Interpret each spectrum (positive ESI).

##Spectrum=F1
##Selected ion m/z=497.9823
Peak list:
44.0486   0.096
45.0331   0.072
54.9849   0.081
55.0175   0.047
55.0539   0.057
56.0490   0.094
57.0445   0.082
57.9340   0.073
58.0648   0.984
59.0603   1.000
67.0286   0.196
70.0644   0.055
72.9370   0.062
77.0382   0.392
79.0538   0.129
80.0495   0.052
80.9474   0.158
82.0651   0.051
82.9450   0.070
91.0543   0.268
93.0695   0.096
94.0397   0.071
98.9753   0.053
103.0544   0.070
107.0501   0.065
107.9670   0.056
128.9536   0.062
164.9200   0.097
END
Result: Fragments with one fitting formula: 103.0544 C8H7+, 94.0397 C4H4N3+, 93.0695 C7H9+, 91.0543 C7H7+, 82.0651 C5H8N+, 80.0495 C5H6N+, 79.0538 C6H7+, 77.0382 C6H5+, 59.0603 C2H7N2+, 58.0648 C3H8N+, 57.0445 C2H5N2+, 55.0539 C4H7+, 45.0331 C2H5O+. It comes off at 2.8 min.

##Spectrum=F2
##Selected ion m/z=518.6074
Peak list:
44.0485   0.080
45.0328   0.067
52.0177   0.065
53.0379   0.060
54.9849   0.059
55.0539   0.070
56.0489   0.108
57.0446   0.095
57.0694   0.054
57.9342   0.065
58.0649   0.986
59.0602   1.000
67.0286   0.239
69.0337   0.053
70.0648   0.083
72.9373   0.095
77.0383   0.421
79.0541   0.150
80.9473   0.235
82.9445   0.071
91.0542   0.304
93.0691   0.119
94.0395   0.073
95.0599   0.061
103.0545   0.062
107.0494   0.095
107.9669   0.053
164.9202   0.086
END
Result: Fragments with one fitting formula: 107.0494 C7H7O+, 103.0545 C8H7+, 91.0542 C7H7+, 79.0541 C6H7+, 77.0383 C6H5+, 70.0648 C4H8N+, 69.0337 C4H5O+, 59.0602 C2H7N2+, 58.0649 C3H8N+, 57.0446 C2H5N2+, 55.0539 C4H7+. It comes off at 2.8 min.

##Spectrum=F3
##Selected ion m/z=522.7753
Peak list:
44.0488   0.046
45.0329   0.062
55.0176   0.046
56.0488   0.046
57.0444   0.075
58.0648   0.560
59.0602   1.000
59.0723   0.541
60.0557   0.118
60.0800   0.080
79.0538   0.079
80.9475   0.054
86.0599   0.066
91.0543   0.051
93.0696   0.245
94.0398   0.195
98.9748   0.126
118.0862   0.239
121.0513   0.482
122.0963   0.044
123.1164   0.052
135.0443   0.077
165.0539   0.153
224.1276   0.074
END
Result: Fragments with one fitting formula: 118.0862 C5H12NO2+, 94.0398 C4H4N3+, 93.0696 C7H9+, 91.0543 C7H7+, 86.0599 C4H8NO+, 79.0538 C6H7+, 59.0602 C2H7N2+, 58.0648 C3H8N+, 57.0444 C2H5N2+. It comes off at 2.8 min.

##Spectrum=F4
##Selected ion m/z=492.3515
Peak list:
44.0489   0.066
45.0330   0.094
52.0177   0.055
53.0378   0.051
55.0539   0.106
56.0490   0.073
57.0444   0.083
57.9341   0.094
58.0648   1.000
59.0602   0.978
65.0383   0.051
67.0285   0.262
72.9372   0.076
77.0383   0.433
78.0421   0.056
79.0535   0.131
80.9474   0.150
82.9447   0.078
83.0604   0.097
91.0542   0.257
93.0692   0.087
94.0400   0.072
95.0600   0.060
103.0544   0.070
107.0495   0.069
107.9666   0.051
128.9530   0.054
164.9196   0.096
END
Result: Fragments with one fitting formula: 107.0495 C7H7O+, 103.0544 C8H7+, 95.0600 C5H7N2+, 94.0400 C4H4N3+, 91.0542 C7H7+, 83.0604 C4H7N2+, 77.0383 C6H5+, 65.0383 C5H5+, 59.0602 C2H7N2+, 58.0648 C3H8N+, 57.0444 C2H5N2+, 56.0490 C3H6N+, 55.0539 C4H7+. It comes off at 2.9 min.

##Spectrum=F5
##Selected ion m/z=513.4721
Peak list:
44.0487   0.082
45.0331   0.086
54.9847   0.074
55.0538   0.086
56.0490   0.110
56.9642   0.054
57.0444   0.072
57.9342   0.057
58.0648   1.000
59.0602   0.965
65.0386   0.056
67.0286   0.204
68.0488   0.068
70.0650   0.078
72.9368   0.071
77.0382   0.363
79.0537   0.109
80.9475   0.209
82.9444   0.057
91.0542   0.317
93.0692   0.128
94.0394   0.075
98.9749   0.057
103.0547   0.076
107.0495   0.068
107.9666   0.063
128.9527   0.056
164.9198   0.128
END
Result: Fragments with one fitting formula: 107.0495 C7H7O+, 103.0547 C8H7+, 91.0542 C7H7+, 77.0382 C6H5+, 70.0650 C4H8N+, 65.0386 C5H5+, 59.0602 C2H7N2+, 58.0648 C3H8N+, 57.0444 C2H5N2+, 55.0538 C4H7+, 45.0331 C2H5O+. It comes off at 2.9 min.

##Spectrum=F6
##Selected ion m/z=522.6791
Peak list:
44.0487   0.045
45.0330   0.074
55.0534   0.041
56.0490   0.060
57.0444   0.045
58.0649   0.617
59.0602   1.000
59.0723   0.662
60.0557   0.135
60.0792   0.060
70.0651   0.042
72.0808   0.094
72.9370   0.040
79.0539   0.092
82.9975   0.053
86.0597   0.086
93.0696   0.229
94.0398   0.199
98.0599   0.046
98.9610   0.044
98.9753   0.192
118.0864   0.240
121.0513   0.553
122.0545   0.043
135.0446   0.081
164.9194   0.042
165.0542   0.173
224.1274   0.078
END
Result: Fragments with one fitting formula: 118.0864 C5H12NO2+, 94.0398 C4H4N3+, 93.0696 C7H9+, 86.0597 C4H8NO+, 79.0539 C6H7+, 72.0808 C4H10N+, 59.0602 C2H7N2+, 58.0649 C3H8N+. It comes off at 2.9 min.

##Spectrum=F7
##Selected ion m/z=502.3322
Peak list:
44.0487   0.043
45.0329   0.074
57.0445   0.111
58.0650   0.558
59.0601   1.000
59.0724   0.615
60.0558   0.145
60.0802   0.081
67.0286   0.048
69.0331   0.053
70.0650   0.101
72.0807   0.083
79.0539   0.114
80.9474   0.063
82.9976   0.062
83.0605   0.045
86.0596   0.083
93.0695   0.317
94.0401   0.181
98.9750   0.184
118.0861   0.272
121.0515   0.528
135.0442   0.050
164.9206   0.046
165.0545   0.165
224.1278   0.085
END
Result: Fragments with one fitting formula: 118.0861 C5H12NO2+, 94.0401 C4H4N3+, 79.0539 C6H7+, 72.0807 C4H10N+, 70.0650 C4H8N+, 69.0331 C4H5O+, 59.0601 C2H7N2+, 58.0650 C3H8N+, 57.0445 C2H5N2+. It comes off at 2.9 min.

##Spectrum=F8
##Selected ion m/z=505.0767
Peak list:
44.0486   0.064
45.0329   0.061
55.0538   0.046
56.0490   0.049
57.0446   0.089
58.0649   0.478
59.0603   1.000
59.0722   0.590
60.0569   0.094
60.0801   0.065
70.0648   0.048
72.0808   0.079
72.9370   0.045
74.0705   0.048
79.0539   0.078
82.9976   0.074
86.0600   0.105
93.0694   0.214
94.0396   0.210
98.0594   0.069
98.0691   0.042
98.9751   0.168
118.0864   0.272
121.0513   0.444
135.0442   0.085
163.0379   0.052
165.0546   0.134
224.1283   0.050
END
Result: Fragments with one fitting formula: 118.0864 C5H12NO2+, 94.0396 C4H4N3+, 86.0600 C4H8NO+, 79.0539 C6H7+, 72.0808 C4H10N+, 59.0603 C2H7N2+, 58.0649 C3H8N+, 57.0446 C2H5N2+. It comes off at 3.0 min.

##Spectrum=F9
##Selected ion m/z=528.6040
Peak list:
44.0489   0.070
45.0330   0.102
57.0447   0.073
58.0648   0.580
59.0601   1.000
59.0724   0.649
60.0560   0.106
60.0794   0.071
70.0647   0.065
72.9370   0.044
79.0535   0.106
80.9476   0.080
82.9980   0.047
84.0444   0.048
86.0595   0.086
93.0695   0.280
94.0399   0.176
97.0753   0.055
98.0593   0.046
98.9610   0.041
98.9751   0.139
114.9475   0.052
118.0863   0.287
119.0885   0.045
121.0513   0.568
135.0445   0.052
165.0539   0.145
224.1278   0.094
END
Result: Fragments with one fitting formula: 118.0863 C5H12NO2+, 94.0399 C4H4N3+, 93.0695 C7H9+, 59.0601 C2H7N2+, 58.0648 C3H8N+, 57.0447 C2H5N2+. It comes off at 3.0 min.

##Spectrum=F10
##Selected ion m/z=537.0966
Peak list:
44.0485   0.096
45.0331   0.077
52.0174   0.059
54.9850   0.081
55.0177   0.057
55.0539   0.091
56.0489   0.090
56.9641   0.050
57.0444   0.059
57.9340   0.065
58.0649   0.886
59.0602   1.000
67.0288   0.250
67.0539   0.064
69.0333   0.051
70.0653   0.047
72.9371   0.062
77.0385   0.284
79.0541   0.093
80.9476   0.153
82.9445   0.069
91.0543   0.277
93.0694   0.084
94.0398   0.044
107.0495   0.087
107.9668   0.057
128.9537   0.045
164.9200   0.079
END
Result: Fragments with one fitting formula: 107.0495 C7H7O+, 91.0543 C7H7+, 79.0541 C6H7+, 77.0385 C6H5+, 69.0333 C4H5O+, 67.0539 C5H7+, 67.0288 C3H3N2+, 59.0602 C2H7N2+, 58.0649 C3H8N+, 57.0444 C2H5N2+, 55.0539 C4H7+, 55.0177 C3H3O+, 45.0331 C2H5O+. It comes off at 3.0 min.

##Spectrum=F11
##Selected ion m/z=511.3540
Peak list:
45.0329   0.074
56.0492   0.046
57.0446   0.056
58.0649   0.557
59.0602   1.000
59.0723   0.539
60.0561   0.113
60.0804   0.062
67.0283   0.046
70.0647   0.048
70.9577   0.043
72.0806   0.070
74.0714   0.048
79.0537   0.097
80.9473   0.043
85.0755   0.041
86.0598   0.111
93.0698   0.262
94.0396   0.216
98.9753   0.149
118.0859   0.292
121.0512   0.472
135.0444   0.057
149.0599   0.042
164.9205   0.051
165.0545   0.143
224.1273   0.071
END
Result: Fragments with one fitting formula: 118.0859 C5H12NO2+, 94.0396 C4H4N3+, 93.0698 C7H9+, 86.0598 C4H8NO+, 72.0806 C4H10N+, 60.0804 C3H10N+, 59.0602 C2H7N2+, 58.0649 C3H8N+, 57.0446 C2H5N2+. It comes off at 3.0 min.

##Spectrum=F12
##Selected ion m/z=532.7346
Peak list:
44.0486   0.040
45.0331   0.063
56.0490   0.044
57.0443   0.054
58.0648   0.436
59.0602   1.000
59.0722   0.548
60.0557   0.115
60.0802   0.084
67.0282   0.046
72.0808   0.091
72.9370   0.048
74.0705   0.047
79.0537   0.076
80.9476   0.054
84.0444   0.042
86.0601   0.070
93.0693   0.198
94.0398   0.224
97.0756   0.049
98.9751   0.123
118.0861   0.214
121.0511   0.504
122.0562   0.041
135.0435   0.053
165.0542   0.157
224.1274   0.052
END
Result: Fragments with one fitting formula: 118.0861 C5H12NO2+, 94.0398 C4H4N3+, 86.0601 C4H8NO+, 72.0808 C4H10N+, 59.0602 C2H7N2+, 58.0648 C3H8N+, 45.0331 C2H5O+. It comes off at 3.0 min.

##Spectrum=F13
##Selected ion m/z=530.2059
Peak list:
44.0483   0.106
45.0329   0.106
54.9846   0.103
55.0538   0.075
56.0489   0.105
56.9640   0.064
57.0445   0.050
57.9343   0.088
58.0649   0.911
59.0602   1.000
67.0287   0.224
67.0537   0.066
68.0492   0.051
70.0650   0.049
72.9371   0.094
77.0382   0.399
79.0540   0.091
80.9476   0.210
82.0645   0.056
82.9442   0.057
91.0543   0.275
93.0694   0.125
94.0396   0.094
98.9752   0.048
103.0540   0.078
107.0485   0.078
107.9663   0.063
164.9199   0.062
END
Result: Fragments with one fitting formula: 103.0540 C8H7+, 94.0396 C4H4N3+, 91.0543 C7H7+, 79.0540 C6H7+, 77.0382 C6H5+, 68.0492 C4H6N+, 67.0287 C3H3N2+, 59.0602 C2H7N2+, 58.0649 C3H8N+, 57.0445 C2H5N2+, 55.0538 C4H7+. It comes off at 3.0 min.

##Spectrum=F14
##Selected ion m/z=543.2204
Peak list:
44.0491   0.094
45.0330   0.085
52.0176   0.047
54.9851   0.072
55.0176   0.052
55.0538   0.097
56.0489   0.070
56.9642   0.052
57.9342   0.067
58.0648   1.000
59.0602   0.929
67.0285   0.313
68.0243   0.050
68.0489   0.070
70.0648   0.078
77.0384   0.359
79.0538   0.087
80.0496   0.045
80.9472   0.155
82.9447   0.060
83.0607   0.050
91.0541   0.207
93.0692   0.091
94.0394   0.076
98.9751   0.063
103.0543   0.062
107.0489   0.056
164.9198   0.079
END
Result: Fragments with one fitting formula: 107.0489 C7H7O+, 103.0543 C8H7+, 91.0541 C7H7+, 77.0384 C6H5+, 70.0648 C4H8N+, 59.0602 C2H7N2+, 58.0648 C3H8N+, 55.0176 C3H3O+, 44.0491 C2H6N+. It comes off at 3.0 min.

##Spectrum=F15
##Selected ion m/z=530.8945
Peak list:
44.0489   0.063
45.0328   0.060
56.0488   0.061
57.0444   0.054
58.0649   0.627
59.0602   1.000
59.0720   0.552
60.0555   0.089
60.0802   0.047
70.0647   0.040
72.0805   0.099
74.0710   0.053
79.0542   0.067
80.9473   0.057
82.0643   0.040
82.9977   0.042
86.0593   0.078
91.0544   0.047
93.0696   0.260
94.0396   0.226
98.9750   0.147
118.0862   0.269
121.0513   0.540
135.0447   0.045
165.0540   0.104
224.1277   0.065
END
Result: Fragments with one fitting formula: 118.0862 C5H12NO2+, 94.0396 C4H4N3+, 93.0696 C7H9+, 79.0542 C6H7+, 74.0710 C2H8N3+, 72.0805 C4H10N+, 59.0602 C2H7N2+, 58.0649 C3H8N+, 57.0444 C2H5N2+. It comes off at 3.0 min.

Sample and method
Species named by the depositors: Water
Preparation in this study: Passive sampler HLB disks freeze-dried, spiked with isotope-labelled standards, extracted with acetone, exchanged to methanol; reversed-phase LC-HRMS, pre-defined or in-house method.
Material: drinking water passive sampler extract
Method: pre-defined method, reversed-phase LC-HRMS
